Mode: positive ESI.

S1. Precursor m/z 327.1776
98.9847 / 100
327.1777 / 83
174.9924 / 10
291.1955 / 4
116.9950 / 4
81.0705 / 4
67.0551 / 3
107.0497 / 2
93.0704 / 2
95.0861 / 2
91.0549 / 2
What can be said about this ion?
Ranked ion formulas (unconfirmed): C15H28NaO6+ (score 0.12, explains 63%). CE 27.5.

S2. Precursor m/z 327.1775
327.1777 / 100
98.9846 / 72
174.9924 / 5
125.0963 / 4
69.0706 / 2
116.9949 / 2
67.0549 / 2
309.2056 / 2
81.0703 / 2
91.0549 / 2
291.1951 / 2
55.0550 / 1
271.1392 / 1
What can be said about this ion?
Ranked ion formulas (unconfirmed): C15H28NaO6+ (score 0.18, explains 64%). CE 27.5.

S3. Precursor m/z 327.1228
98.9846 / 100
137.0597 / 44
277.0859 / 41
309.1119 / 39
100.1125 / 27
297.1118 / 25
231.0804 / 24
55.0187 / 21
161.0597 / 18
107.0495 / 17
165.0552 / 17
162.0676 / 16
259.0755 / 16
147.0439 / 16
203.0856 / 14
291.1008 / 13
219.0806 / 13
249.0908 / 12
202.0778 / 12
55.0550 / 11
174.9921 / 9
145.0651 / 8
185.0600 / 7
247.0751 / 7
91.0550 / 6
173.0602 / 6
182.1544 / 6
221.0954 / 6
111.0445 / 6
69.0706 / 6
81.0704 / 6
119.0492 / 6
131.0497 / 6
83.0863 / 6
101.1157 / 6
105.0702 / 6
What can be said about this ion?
The ion is C19H19O5+. CE 27.5.
Annotated peaks: 55.0187: C3H3O+ | 55.0550: C4H7+ | 69.0706: C5H9+ | 81.0704: C6H9+ | 83.0863: C6H11+ | 91.0550: C7H7+ | 105.0702: C8H9+ | 107.0495: C7H7O+ | 111.0445: C6H7O2+ | 119.0492: C8H7O+ | 131.0497: C9H7O+ loss of C10H12O4 | 137.0597: C8H9O2+ loss of C11H10O3 | 145.0651: C10H9O+ loss of C9H10O4 | 147.0439: C9H7O2+ loss of C10H12O3 | 161.0597: C10H9O2+ loss of C9H10O3 | 162.0676: C10H10O2+• | 165.0552: C9H9O3+ loss of C10H10O2 | 173.0602: C11H9O2+ loss of C8H10O3 | 185.0600: C12H9O2+ loss of C7H10O3 | 202.0778: C16H10+• | 203.0856: C16H11+ loss of C3H8O5 | 219.0806: C16H11O+ loss of C3H8O4 | 231.0804: C17H11O+ loss of C2H8O4 | 247.0751: C17H11O2+ loss of C2H8O3 | 249.0908: C17H13O2+ loss of C2H6O3 | 259.0755: C18H11O2+ loss of CH8O3 | 277.0859: C18H13O3+ loss of CH6O2

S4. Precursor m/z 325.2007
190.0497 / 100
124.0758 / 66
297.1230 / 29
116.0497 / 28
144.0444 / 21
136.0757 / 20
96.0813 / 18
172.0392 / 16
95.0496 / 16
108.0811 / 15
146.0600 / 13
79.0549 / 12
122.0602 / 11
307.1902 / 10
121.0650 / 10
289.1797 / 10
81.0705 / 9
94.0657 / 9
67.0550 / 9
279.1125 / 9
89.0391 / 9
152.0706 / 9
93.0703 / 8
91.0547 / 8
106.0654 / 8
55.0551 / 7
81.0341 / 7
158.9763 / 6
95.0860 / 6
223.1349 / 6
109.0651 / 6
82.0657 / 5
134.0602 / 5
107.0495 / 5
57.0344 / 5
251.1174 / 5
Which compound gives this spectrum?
Neutral losses: H2O to 307.1902. Low-mass fragments fit 146.0600 C9H8NO+, 144.0444 C9H6NO+, 136.0757 C8H10NO+, 124.0758 C7H10NO+, 122.0602 C7H8NO+, 121.0650 C8H9O+, 116.0497 C8H6N+, 109.0651 C7H9O+, 108.0811 C7H10N+, 107.0495 C7H7O+, 106.0654 C7H8N+, 96.0813 C6H10N+, 95.0860 C7H11+, 95.0496 C6H7O+, 94.0657 C6H8N+, 93.0703 C7H9+, 91.0547 C7H7+, 89.0391 C7H5+, 82.0657 C5H8N+, 81.0705 C6H9+, 81.0341 C5H5O+, 79.0549 C6H7+. Possible markers: 136.0757 (tyrosine immonium). CE 27.5.

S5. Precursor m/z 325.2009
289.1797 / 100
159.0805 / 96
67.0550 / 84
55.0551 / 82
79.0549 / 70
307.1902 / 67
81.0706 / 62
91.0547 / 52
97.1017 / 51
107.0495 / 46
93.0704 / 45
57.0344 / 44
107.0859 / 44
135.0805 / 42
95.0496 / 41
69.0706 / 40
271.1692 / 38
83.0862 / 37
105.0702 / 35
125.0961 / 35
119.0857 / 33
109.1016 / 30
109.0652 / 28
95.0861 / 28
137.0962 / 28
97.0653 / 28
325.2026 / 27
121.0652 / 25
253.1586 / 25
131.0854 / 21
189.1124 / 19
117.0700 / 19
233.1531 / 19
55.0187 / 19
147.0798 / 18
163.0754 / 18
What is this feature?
Likely formula C18H28O5 ([M+H]+, ion C18H29O5+). CE 27.5.
Annotated peaks: 55.0187: C3H3O+ | 55.0551: C4H7+ | 57.0344: C3H5O+ | 67.0550: C5H7+ | 69.0706: C5H9+ | 79.0549: C6H7+ | 81.0706: C6H9+ | 83.0862: C6H11+ | 91.0547: C7H7+ | 93.0704: C7H9+ | 95.0496: C6H7O+ | 95.0861: C7H11+ | 97.0653: C6H9O+ | 97.1017: C7H13+ | 105.0702: C8H9+ | 107.0495: C7H7O+ | 107.0859: C8H11+ | 109.0652: C7H9O+ | 109.1016: C8H13+ | 117.0700: C9H9+ | 119.0857: C9H11+ | 121.0652: C8H9O+ | 125.0961: C8H13O+ | 131.0854: C10H11+ loss of C8H18O5 | 135.0805: C9H11O+ loss of C9H18O4 | 137.0962: C9H13O+ loss of C9H16O4 | 159.0805: C11H11O+ loss of C7H18O4 | 163.0754: C10H11O2+ loss of C8H18O3 | 189.1124: C9H17O4+ loss of C9H12O | 253.1586: C18H21O+ loss of H8O4 | 271.1692: C18H23O2+ loss of 3 H2O | 289.1797: C18H25O3+ loss of 2 H2O | 325.2026: C18H29O5+ precursor

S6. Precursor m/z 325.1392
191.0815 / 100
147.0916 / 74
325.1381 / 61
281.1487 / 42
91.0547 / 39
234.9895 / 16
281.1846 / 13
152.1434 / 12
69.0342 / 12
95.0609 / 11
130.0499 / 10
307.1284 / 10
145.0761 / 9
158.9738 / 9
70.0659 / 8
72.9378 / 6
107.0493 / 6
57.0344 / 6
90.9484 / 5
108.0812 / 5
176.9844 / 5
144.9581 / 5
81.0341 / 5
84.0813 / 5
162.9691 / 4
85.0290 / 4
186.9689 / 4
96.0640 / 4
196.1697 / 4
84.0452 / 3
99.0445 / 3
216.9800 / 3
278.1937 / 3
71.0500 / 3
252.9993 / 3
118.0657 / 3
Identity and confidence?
Low-mass fragments fit 152.1434 C10H18N+, 147.0916 C9H11N2+, 145.0761 C9H9N2+, 130.0499 C5H8NO3+, 108.0812 C7H10N+, 107.0493 C7H7O+, 95.0609 C5H7N2+, 91.0547 C7H7+. Possible markers: 91.0547 (benzyl or tropylium). CE 27.5.

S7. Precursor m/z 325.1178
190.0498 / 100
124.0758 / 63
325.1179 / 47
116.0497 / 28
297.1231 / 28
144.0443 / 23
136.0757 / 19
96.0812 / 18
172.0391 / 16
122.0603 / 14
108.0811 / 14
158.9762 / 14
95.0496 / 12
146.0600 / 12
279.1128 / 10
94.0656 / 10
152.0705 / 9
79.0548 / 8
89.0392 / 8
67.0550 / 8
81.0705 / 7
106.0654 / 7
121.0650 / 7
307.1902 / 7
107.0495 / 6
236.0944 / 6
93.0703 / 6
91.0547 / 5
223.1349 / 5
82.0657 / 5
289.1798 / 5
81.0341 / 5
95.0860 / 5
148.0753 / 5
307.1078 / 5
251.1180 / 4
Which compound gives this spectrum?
Tentative composition C18H17N2O4+. CE 27.5.
Annotated peaks: 67.0550: C5H7+ | 79.0548: C6H7+ | 81.0341: C5H5O+ | 81.0705: C6H9+ | 82.0657: C5H8N+ | 89.0392: C7H5+ | 91.0547: C7H7+ | 93.0703: C7H9+ | 94.0656: C6H8N+ | 95.0496: C6H7O+ | 95.0860: C7H11+ | 96.0812: C6H10N+ | 106.0654: C7H8N+ | 107.0495: C7H7O+ | 108.0811: C7H10N+ | 116.0497: C8H6N+ | 121.0650: C8H9O+ | 122.0603: C7H8NO+ | 124.0758: C7H10NO+ | 136.0757: C8H10NO+ loss of C10H7NO3 | 144.0443: C9H6NO+ loss of C9H11NO3 | 146.0600: C9H8NO+ loss of C9H9NO3 | 148.0753: C9H10NO+ loss of C9H7NO3 | 152.0705: C8H10NO2+ loss of C10H7NO2 | 172.0391: C10H6NO2+ loss of C8H11NO2 | 190.0498: C10H8NO3+ loss of C8H9NO | 251.1180: C16H15N2O+ loss of C2H2O3 | 279.1128: C17H15N2O2+ loss of CH2O2 | 307.1078: C18H15N2O3+ loss of H2O | 325.1179: C18H17N2O4+ precursor

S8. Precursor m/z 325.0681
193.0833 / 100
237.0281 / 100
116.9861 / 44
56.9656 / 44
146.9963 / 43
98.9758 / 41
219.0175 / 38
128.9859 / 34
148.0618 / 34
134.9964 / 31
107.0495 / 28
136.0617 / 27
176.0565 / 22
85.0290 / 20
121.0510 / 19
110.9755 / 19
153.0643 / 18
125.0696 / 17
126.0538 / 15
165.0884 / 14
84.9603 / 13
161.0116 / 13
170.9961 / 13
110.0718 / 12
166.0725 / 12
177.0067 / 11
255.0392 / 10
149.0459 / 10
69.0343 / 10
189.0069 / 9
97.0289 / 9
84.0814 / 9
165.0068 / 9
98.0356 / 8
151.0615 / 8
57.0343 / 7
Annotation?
Low-mass fragments fit 151.0615 C6H7N4O+, 149.0459 C6H5N4O+, 121.0510 C5H5N4+, 110.0718 C5H8N3+, 107.0495 C7H7O+, 98.0356 C3H4N3O+, 97.0289 C5H5O2+, 85.0290 C4H5O2+, 84.0814 C5H10N+. CE 27.5.

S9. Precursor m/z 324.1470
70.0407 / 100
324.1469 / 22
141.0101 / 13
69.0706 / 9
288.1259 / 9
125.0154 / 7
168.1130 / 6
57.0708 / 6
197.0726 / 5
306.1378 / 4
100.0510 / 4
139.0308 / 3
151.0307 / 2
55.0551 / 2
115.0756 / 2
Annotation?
Likely formula C16H22ClN3O2 ([M+H]+, ion C16H23ClN3O2+). Class: Benzene and substituted derivatives. CE 27.5.
Candidates for C16H22ClN3O2 [M+H]+, with the chance of each: CC(C)(C)C(O)(CC(O)c1ccc(Cl)cc1)Cn1cncn1: 0.29 | other: 0.71
Annotated peaks: 57.0708: C4H9+ | 69.0706: C5H9+ | 125.0154: C7H6Cl+ loss of C9H17N3O2 | 141.0101: C7H6ClO+ loss of C9H17N3O | 168.1130: C8H14N3O+ loss of C8H9ClO | 197.0726: C11H14ClO+ loss of C5H9N3O | 324.1469: C16H23ClN3O2+ precursor

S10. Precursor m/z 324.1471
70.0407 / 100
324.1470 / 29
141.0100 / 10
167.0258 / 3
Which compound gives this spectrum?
Likely formula C16H22ClN3O2 ([M+H]+, ion C16H23ClN3O2+). Class: Benzene and substituted derivatives. CE 27.5.
Candidates for C16H22ClN3O2 [M+H]+, with the chance of each: CC(C)(C)C(O)(CC(O)c1ccc(Cl)cc1)Cn1cncn1: 0.29 | other: 0.71
Annotated peaks: 141.0100: C7H6ClO+ loss of C9H17N3O | 324.1470: C16H23ClN3O2+ precursor

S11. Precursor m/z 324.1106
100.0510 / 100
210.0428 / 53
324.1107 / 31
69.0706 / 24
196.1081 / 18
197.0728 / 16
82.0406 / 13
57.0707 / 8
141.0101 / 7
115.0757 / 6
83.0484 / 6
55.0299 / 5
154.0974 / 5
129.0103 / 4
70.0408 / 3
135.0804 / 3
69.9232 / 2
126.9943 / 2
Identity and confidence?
Ranked ion formulas (unconfirmed): C15H19ClN3O3+ (score 0.60, explains 70%); C14H19N3O4P+ (score 0.21, explains 72%). Top candidate: [M+H]+ of C15H18ClN3O3. Assuming C15H19ClN3O3+: fragments: 210.0428 C9H9ClN3O+, 197.0728 C11H14ClO+, 196.1081 C9H14N3O2+, 154.0974 C7H12N3O+, 141.0101 C7H6ClO+, 129.0103 C6H6ClO+, 115.0757 C6H11O2+, 100.0510 C3H6N3O+, 82.0406 C3H4N3+, 69.0706 C5H9+, 57.0707 C4H9+, 55.0299 C2H3N2+. CE 27.5.

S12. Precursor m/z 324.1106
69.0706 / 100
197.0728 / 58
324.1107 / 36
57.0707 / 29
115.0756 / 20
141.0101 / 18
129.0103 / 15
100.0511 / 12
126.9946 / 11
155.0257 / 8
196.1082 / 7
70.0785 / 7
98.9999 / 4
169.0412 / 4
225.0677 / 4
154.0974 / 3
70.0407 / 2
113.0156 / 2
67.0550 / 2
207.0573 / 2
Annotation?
Likely formula C15H18ClN3O3 ([M+H]+, ion C15H19ClN3O3+). CE 27.5.
Candidates for C15H18ClN3O3 [M+H]+, with the chance of each: CC(C)(C)C(=O)C(CO)(Oc1ccc(Cl)cc1)n1cncn1: 0.19 | other: 0.81
Annotated peaks: 57.0707: C4H9+ | 69.0706: C5H9+ | 98.9999: C5H4Cl+ | 100.0511: C3H6N3O+ | 115.0756: C6H11O2+ | 126.9946: C6H4ClO+ loss of C9H15N3O2 | 129.0103: C6H6ClO+ loss of C9H13N3O2 | 141.0101: C7H6ClO+ loss of C8H13N3O2 | 155.0257: C8H8ClO+ loss of C7H11N3O2 | 196.1082: C9H14N3O2+ loss of C6H5ClO | 197.0728: C11H14ClO+ loss of C4H5N3O2 | 324.1107: C15H19ClN3O3+ precursor

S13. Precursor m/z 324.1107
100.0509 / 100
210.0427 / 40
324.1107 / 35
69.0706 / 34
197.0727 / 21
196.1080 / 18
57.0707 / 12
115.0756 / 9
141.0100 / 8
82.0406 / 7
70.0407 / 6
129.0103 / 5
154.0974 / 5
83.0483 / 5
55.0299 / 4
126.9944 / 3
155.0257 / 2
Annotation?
Low-mass fragments fit 154.0974 C7H12N3O+, 115.0756 C6H11O2+, 100.0509 C3H6N3O+, 82.0406 C3H4N3+. CE 27.5.

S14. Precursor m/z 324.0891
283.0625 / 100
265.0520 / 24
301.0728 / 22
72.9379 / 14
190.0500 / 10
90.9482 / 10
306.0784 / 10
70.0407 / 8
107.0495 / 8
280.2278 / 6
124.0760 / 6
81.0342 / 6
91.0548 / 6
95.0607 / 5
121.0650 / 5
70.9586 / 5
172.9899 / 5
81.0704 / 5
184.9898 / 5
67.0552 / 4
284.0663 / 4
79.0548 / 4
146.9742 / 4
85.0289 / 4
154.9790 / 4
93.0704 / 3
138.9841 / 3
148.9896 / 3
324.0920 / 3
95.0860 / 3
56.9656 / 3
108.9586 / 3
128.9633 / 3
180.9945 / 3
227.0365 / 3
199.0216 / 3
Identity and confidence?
Reads as iron adduct ion (FeC14H22NO4+). CE 27.5.

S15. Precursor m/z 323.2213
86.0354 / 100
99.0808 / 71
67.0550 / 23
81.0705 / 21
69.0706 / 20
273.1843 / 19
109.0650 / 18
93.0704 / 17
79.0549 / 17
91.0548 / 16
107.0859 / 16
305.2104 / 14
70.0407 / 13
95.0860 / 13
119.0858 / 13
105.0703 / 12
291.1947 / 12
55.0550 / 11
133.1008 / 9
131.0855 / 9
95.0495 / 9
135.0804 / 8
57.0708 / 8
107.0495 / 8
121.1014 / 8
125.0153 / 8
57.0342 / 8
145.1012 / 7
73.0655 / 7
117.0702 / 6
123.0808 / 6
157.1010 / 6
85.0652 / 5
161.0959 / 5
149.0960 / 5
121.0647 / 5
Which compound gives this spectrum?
The ion is C19H31O4+. CE 27.5.
Annotated peaks: 55.0550: C4H7+ | 57.0342: C3H5O+ | 57.0708: C4H9+ | 67.0550: C5H7+ | 69.0706: C5H9+ | 73.0655: C4H9O+ | 79.0549: C6H7+ | 81.0705: C6H9+ | 85.0652: C5H9O+ | 91.0548: C7H7+ | 93.0704: C7H9+ | 95.0495: C6H7O+ | 95.0860: C7H11+ | 99.0808: C6H11O+ | 105.0703: C8H9+ | 107.0495: C7H7O+ | 107.0859: C8H11+ | 109.0650: C7H9O+ | 117.0702: C9H9+ | 119.0858: C9H11+ | 121.0647: C8H9O+ | 121.1014: C9H13+ | 123.0808: C8H11O+ | 131.0855: C10H11+ loss of C9H20O4 | 133.1008: C10H13+ loss of C9H18O4 | 135.0804: C9H11O+ loss of C10H20O3 | 145.1012: C11H13+ loss of C8H18O4 | 149.0960: C10H13O+ loss of C9H18O3 | 157.1010: C12H13+ loss of C7H18O4 | 161.0959: C11H13O+ loss of C8H18O3

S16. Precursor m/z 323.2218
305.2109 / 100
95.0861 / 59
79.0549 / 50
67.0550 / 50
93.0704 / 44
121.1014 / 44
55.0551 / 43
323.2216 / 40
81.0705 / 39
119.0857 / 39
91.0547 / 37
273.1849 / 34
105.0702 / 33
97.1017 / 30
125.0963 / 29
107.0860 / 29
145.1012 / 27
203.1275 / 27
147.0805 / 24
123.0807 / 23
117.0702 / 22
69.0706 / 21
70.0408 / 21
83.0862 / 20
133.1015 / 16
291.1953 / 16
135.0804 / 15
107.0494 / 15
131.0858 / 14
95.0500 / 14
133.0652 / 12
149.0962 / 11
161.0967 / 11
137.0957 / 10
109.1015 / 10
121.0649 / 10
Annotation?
The ion is C19H31O4+. CE 27.5.
Annotated peaks: 55.0551: C4H7+ | 67.0550: C5H7+ | 69.0706: C5H9+ | 79.0549: C6H7+ | 81.0705: C6H9+ | 83.0862: C6H11+ | 91.0547: C7H7+ | 93.0704: C7H9+ | 95.0500: C6H7O+ | 95.0861: C7H11+ | 97.1017: C7H13+ | 105.0702: C8H9+ | 107.0494: C7H7O+ | 107.0860: C8H11+ | 109.1015: C8H13+ | 117.0702: C9H9+ | 119.0857: C9H11+ | 121.0649: C8H9O+ | 121.1014: C9H13+ | 123.0807: C8H11O+ | 125.0963: C8H13O+ loss of C11H18O3 | 131.0858: C10H11+ loss of C9H20O4 | 133.0652: C9H9O+ loss of C10H22O3 | 133.1015: C10H13+ loss of C9H18O4 | 135.0804: C9H11O+ loss of C10H20O3 | 137.0957: C9H13O+ loss of C10H18O3 | 145.1012: C11H13+ loss of C8H18O4 | 147.0805: C10H11O+ loss of C9H20O3 | 149.0962: C10H13O+ loss of C9H18O3 | 161.0967: C11H13O+ loss of C8H18O3 | 203.1275: C10H19O4+ loss of C9H12 | 273.1849: C18H25O2+ loss of CH6O2 | 323.2216: C19H31O4+ precursor

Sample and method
Species named by the depositors: Cucurbita moschata
Acquired on: Q Exactive
Study: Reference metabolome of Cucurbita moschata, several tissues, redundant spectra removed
